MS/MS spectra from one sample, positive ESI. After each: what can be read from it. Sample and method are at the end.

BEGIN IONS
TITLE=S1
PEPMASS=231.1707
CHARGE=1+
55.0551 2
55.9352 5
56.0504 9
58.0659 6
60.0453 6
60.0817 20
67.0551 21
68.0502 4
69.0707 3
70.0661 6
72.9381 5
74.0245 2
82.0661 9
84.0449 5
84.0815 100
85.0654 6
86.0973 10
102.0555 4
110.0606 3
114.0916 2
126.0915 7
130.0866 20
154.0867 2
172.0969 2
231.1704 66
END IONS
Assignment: [M]+ of C11H23N2O3, probably (5-acetamido-5-carboxypentyl)-trimethylazanium, CC(=O)NC(CCCC[N+](C)(C)C)C(=O)O. Likely class: Carboxylic acids and derivatives. Observed at 120 s. Energy setting: 60.
Chance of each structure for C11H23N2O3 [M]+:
(5-acetamido-5-carboxypentyl)-trimethylazanium, CC(=O)NC(CCCC[N+](C)(C)C)C(=O)O 74%
not listed 26%
Peak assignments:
231.1704 precursor
130.0866 C6H12NO2+
126.0915 C7H12NO+
102.0555 C4H8NO2+
86.0973 C5H12N+
85.0654 C5H9O+
84.0815 C5H10N+
84.0449 C4H6NO+
82.0661 C5H8N+
70.0661 C4H8N+
68.0502 C4H6N+
67.0551 C5H7+
60.0817 C3H10N+ protonated trimethylamine
60.0453 C2H6NO+
58.0659 C3H8N+ dimethyliminium
56.0504 C3H6N+

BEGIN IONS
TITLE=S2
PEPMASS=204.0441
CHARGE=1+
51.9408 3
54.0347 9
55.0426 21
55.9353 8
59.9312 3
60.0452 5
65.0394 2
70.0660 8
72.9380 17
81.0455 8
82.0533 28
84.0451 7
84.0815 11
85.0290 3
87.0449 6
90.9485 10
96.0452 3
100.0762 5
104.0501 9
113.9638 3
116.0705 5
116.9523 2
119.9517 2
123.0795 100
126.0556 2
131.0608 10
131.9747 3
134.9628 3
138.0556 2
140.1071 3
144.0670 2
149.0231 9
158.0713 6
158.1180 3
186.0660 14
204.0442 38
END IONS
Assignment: Candidate ion formulas, none certain: C6H10N3O3S+ (score 0.18, explains 42%). Low-mass fragments fit 131.0608 C8H7N2+, 100.0762 C5H10NO+, 87.0449 C4H7O2+, 84.0815 C5H10N+, 84.0451 C4H6NO+, 81.0455 C4H5N2+. The spectrum may be mixed. Observed at 120 s. Energy setting: 60.

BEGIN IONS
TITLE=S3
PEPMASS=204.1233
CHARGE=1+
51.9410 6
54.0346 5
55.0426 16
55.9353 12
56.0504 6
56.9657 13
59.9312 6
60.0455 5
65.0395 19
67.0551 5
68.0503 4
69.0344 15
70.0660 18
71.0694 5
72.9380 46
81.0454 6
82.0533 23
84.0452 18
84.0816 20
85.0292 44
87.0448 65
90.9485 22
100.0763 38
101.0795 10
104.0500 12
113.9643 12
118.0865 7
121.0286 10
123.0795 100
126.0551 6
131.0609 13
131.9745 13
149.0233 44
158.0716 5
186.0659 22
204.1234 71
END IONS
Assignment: Tentative composition C9H18NO4+. This spectrum alone may not be enough to confirm it. The spectrum may be mixed. Observed at 124 s. Energy setting: 60.

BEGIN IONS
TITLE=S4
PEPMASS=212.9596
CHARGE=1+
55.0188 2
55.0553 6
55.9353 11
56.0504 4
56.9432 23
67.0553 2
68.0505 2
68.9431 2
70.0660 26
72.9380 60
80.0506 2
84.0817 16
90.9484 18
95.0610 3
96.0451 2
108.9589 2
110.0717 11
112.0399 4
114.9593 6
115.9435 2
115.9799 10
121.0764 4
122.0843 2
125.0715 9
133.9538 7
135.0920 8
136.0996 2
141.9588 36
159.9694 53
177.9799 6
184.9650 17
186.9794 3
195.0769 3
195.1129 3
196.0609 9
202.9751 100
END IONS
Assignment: Reads as inorganic or metal-containing ion. Observed at 124 s. Energy setting: 60.

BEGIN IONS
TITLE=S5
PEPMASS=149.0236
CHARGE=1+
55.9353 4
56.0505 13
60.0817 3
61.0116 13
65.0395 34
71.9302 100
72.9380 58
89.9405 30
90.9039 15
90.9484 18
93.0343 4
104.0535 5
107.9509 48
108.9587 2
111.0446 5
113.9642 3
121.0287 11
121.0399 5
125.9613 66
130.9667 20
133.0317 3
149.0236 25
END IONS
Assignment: Reads as inorganic or metal-containing ion. Observed at 124 s. Energy setting: 60.

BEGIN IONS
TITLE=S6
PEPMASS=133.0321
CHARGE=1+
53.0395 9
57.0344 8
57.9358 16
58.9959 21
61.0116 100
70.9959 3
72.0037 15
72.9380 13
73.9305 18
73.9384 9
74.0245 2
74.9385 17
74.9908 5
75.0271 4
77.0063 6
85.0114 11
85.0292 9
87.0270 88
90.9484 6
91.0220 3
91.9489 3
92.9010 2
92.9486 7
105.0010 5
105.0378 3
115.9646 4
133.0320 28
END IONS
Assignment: C5H9O2S+; most likely C5H8O2S as [M+H]+. No structure assigned. Observed at 126 s. Energy setting: 60.
Chance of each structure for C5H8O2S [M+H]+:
3-methylsulfanyloxolan-2-one, CSC1CCOC1=O 42%
not listed 58%
Peak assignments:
133.0320 precursor
105.0010 C3H5O2S+
87.0270 C4H7S+
85.0292 C4H5O2+
85.0114 C4H5S+
77.0063 C2H5OS+
74.9908 C2H3OS+
61.0116 C2H5S+
58.9959 C2H3S+
57.0344 C3H5O+
53.0395 C4H5+

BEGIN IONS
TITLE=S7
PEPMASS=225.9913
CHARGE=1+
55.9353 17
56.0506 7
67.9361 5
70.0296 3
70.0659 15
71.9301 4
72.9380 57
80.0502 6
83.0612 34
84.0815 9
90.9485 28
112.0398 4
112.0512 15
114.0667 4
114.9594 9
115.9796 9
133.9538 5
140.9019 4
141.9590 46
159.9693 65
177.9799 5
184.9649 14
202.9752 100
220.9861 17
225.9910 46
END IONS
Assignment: Reads as inorganic or metal-containing ion. Observed at 127 s. Energy setting: 60.

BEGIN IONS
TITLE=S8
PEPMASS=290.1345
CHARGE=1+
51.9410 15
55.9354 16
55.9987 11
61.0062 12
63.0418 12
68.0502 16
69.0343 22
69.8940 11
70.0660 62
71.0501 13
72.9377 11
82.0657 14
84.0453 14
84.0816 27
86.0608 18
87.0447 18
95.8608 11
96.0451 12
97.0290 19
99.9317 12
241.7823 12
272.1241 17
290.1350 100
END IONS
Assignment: Composition C11H20N3O6+; not identified further. A better scan would help confirm this. Observed at 133 s. Energy setting: 60.
Peak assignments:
290.1350 precursor
97.0290 C5H5O2+
96.0451 C5H6NO+
87.0447 C4H7O2+
86.0608 C4H8NO+
84.0816 C5H10N+
84.0453 C4H6NO+
82.0657 C5H8N+
71.0501 C4H7O+
70.0660 C4H8N+
69.0343 C4H5O+
68.0502 C4H6N+

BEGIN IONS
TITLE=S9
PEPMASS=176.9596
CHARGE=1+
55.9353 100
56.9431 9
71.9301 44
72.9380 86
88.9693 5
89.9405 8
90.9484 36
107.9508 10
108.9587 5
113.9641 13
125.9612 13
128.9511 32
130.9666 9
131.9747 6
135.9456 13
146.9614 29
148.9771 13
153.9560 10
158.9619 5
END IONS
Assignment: Reads as inorganic or metal-containing ion. Observed at 133 s. Energy setting: 60.

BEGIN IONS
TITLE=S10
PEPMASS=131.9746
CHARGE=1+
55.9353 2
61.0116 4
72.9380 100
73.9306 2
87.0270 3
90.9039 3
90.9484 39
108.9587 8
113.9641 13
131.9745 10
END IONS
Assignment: Reads as inorganic or metal-containing ion. Observed at 135 s. Energy setting: 60.

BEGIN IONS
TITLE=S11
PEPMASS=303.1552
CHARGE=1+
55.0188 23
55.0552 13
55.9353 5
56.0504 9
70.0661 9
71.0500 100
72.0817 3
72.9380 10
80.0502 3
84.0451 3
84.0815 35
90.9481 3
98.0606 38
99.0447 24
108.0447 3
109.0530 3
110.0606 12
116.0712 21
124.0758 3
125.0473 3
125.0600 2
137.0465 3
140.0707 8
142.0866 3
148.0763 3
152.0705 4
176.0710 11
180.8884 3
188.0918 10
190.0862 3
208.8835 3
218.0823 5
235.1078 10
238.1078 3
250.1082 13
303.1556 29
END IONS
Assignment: Low-mass fragments fit 116.0712 C5H10NO2+, 110.0606 C6H8NO+, 99.0447 C5H7O2+, 98.0606 C5H8NO+, 84.0815 C5H10N+. Observed at 135 s. Energy setting: 60.

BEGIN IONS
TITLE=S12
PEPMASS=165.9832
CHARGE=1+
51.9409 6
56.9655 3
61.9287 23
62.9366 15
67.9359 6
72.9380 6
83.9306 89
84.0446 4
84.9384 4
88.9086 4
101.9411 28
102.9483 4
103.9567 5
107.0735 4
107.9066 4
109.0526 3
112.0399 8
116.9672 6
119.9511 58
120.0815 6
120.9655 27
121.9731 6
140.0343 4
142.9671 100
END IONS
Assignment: Reads as inorganic or metal-containing ion. Observed at 137 s. Energy setting: 60.

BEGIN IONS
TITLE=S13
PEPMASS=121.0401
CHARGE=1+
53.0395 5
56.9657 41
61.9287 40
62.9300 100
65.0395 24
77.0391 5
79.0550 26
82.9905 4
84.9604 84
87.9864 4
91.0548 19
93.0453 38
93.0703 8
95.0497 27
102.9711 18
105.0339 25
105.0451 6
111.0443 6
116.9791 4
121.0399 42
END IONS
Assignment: Composition C6H5N2O+; not identified further. Some main peaks are unassigned, so the spectrum may be mixed. Observed at 137 s. Energy setting: 60.

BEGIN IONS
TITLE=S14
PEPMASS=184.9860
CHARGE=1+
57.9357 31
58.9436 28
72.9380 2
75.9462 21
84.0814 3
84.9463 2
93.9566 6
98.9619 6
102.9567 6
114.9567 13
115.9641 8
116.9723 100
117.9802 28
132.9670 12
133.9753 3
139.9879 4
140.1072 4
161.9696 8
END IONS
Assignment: Reads as inorganic or metal-containing ion. Observed at 137 s. Energy setting: 60.

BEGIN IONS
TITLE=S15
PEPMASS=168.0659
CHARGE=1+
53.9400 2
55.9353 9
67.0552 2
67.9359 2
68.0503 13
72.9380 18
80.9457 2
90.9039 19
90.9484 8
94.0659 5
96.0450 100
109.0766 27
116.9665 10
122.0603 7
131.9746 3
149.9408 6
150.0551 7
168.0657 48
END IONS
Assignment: Tentative composition C8H10NO3+. This spectrum alone may not be enough to confirm it. Observed at 139 s. Energy setting: 60.
Chance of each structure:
2-(4-oxo-1-pyridinyl)propanoic acid, CC(C(=O)O)n1ccc(=O)cc1 as [M+H]+ 33%
2-(3-hydroxypyridin-1-ium-1-yl)propanoic acid, CC(C(=O)O)[n+]1cccc(O)c1 as [M+H]+ 4%
not listed 63%
Peak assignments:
168.0657 precursor
150.0551 C8H8NO2+
122.0603 C7H8NO+
96.0450 C5H6NO+
94.0659 C6H8N+
68.0503 C4H6N+

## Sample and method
Organism: Rattus norvegicus
MS platform: Thermo Q Exactive Orbitrap
Material: feces
Treatment: normal saline (CCl4 model control)
Time: 2 weeks
Health: CCl4-induced liver fibrosis
Run details: sample source: normal saline; concentration: 0.90%
Study: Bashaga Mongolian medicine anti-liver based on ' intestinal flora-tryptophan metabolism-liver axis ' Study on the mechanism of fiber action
